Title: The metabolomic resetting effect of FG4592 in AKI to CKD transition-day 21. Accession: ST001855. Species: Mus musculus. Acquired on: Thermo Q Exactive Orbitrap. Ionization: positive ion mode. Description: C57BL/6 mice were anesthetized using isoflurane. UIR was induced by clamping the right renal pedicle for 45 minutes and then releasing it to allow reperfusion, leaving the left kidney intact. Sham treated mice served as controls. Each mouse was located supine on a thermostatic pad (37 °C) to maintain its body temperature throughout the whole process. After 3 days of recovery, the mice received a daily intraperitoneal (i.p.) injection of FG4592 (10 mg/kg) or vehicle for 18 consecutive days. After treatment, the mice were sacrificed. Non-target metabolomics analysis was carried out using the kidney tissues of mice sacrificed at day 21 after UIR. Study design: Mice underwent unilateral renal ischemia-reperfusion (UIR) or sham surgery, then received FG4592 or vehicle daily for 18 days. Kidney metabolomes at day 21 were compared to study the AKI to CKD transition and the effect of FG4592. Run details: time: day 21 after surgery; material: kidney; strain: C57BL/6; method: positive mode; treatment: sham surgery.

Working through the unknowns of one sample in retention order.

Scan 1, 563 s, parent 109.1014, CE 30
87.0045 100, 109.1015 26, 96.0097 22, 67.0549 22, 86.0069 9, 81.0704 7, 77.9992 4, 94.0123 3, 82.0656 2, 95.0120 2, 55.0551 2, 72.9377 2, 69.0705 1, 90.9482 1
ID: Tentative composition C8H13+. This ion alone may not settle the call. Some main peaks are unassigned, so the spectrum may be mixed. The spectrum may be mixed.

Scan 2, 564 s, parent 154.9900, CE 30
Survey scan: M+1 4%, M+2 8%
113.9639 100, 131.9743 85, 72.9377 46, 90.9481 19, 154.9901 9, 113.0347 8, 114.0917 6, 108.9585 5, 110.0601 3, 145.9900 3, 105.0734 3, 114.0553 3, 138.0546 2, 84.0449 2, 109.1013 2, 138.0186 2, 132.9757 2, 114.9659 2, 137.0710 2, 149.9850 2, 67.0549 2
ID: Reads as inorganic or metal-containing ion. (p = 0.80)

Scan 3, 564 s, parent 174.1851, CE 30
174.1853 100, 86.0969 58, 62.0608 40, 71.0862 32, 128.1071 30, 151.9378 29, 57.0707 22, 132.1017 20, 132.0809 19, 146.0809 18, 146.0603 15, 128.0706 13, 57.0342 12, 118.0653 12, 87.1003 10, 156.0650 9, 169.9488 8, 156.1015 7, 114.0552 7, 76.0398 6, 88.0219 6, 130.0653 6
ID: Ion C10H24NO+, likely [M+H]+ of C10H23NO; structure open. The spectrum may be mixed.

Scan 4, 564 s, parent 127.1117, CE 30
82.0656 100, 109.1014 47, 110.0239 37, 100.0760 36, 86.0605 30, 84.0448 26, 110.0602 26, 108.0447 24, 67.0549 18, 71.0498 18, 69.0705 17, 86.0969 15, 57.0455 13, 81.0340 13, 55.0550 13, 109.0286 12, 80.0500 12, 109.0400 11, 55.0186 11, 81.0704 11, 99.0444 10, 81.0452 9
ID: Neutral losses: H2O to 109.1014. Small ions: 109.1014 C8H13+, 86.0969 C5H12N+, 82.0656 C5H8N+, 81.0704 C6H9+, 71.0498 C4H7O+, 69.0705 C5H9+, 67.0549 C5H7+, 57.0455 C2H5N2+. The spectrum may be mixed.

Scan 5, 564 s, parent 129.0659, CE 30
84.0449 100 [C4H6NO+], 69.0705 8, 82.0657 5, 84.0813 4, 83.0609 3, 73.0654 3, 86.0068 3, 111.1171 2, 55.0550 2, 57.0707 2, 129.0659 2 [C5H9N2O2+ precursor], 56.0504 2, 110.0601 1, 100.0759 1, 71.0861 1
ID: [M+H-H2O]+ of C5H10N2O3, probably Glutamine, NC(=O)CCC(N)C(=O)O. Likely class: Carboxylic acids and derivatives. (p = 0.85) The spectrum may be mixed.
Ranked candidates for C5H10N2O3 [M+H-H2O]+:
  0.85 Glutamine, NC(=O)CCC(N)C(=O)O
  0.15 none of these

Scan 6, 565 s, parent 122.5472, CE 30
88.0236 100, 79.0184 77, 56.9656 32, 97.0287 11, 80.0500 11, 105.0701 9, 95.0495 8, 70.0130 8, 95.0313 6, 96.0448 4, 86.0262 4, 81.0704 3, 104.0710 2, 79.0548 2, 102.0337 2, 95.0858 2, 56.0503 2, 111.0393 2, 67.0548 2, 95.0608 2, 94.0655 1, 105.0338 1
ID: No annotation. The spectrum may be mixed.

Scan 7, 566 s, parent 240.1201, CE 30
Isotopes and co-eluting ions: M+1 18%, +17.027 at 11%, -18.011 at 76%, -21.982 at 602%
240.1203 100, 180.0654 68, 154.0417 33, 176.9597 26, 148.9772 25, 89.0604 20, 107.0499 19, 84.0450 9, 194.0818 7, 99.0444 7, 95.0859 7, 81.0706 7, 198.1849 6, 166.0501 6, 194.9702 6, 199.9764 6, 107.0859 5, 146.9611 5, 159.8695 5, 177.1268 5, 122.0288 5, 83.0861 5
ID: Ion formula C10H19NNaO4+; adduct and structure open. This ion alone may not settle the call. Some main peaks are unassigned, so the spectrum may be mixed.

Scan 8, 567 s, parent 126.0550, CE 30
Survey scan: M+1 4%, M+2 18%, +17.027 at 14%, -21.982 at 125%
126.0551 100 [C6H8NO2+ precursor], 108.0447 81 [C6H6NO+], 84.0449 30 [C4H6NO+], 80.0500 27 [C5H6N+], 110.0239 20 [C5H4NO2+], 98.0604 20 [C5H8NO+], 82.0657 17 [C5H8N+], 109.1014 12, 81.0340 11 [C5H5O+], 71.0498 10 [C4H7O+], 109.0287 9 [C6H5O2+], 86.0605 9, 70.0659 8 [C4H8N+], 55.0186 8 [C3H3O+], 81.0452 7, 109.0400 7, 81.0705 7, 99.0445 6 [C5H7O2+], 56.0503 6 [C3H6N+], 53.0394 6 [C4H5+], 55.0551 6 [C4H7+], 84.0813 5
ID: Ion C6H8NO2+, likely [M+H]+ of C6H7NO2; structure open. (p = 0.89).
Ranked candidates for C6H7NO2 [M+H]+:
  0.13 4-Aminocatechol, Nc1ccc(O)c(O)c1
  0.03 3-aminobenzene-1,2-diol, Nc1cccc(O)c1O
  0.03 4-aminobenzene-1,3-diol, Nc1ccc(O)cc1O
  0.81 none of these

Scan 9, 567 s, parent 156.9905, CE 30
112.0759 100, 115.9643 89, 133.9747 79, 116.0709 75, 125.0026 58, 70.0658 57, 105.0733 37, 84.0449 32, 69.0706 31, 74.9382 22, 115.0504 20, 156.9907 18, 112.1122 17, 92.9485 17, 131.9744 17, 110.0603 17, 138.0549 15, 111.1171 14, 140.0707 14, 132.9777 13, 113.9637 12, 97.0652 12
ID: No annotation.

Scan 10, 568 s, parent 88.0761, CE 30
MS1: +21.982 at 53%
60.0452 100 [C2H6NO+], 71.0134 73, 88.0761 73 [C4H10NO+ precursor], 72.0450 27 [C3H6NO+], 70.0658 22 [C4H8N+], 71.0498 8 [C4H7O+], 70.0294 4, 53.0393 4, 61.0291 3, 72.9987 3, 72.0814 2, 56.0502 2, 58.0659 1, 61.0113 1, 72.0168 1
ID: Ion C4H10NO+, likely [M+H]+ of C4H9NO; structure open. (p = 0.87).
Ranked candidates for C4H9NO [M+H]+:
  0.35 N-ethylacetamide, CCNC(C)=O
  0.06 3-methylazetidin-2-ol, CC1CNC1O
  0.06 1-methylazetidin-2-ol, CN1CCC1O
  0.04 2-methylazetidin-2-ol, CC1(O)CCN1
  0.49 none of these

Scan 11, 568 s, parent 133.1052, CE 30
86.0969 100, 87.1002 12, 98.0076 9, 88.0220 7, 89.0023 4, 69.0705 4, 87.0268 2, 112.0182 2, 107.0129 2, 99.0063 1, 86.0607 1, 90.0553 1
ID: Ion C6H14NO2+, likely [M+H]+ of C6H13NO2; structure open. Likely class: Carboxylic acids and derivatives. What was isolated is the M+1 isotope of that ion. (p = 0.93) The spectrum may be mixed.

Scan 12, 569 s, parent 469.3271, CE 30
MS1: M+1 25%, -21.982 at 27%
102.0917 100 [C5H12NO+], 469.3277 37 [C25H45N2O6+ precursor], 123.1170 13 [C9H15+], 286.1654 6 [C14H24NO5+], 168.1384 4 [C10H18NO+], 103.0951 4, 184.1698 4, 128.1071 2, 62.0607 1
ID: Tentative composition C25H45N2O6+. (p = 0.52)

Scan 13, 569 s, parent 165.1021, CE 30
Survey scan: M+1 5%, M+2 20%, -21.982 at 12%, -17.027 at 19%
120.0810 100 [C8H10N+], 72.0450 20 [C3H6NO+], 165.1022 15 [C9H13N2O+ precursor], 142.9669 8, 131.0491 4, 69.0341 3, 118.0351 3, 100.0247 3, 147.0456 3, 124.0392 2, 123.0554 2, 103.0544 2, 149.0595 2, 138.0551 2, 121.0651 2, 107.0495 2, 83.0498 1, 119.0859 1, 85.0289 1, 120.0447 1
ID: Ion C9H13N2O+, likely [M+H]+ of C9H12N2O; structure open. (p = 0.83).
Ranked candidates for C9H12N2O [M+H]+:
  0.30 NC(=O)C(N)Cc1ccccc1
  0.07 Fenuron, CN(C)C(=O)Nc1ccccc1
  0.63 none of these

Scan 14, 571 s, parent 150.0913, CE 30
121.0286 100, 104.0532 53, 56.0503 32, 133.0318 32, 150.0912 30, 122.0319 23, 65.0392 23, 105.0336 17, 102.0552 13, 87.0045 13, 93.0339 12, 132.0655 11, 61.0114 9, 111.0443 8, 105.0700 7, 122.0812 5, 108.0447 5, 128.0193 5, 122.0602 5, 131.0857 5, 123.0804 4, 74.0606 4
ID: Small ions: 105.0700 C8H9+, 93.0339 C6H5O+, 65.0392 C5H5+. The spectrum may be mixed.

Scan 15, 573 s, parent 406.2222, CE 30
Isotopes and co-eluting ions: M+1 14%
206.1175 100 [C12H16NO2+], 149.0597 35 [C9H9O2+], 123.1169 35 [C9H15+], 406.2229 9 [C22H32NO6+ precursor], 207.1211 8, 166.0865 6 [C9H12NO2+], 232.1330 4 [C14H18NO2+], 81.0704 4 [C6H9+], 105.0340 4, 84.0813 3, 124.1203 1
ID: Ion C22H32NO6+, likely [M+H]+ of C22H31NO6; structure open. (p = 0.77).
Ranked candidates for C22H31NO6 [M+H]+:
  0.20 CC1(C)CC(OC(=O)CCC(=O)O)CC(C)(C)N1CCOC(=O)c1ccccc1 (in silico)
  0.80 none of these
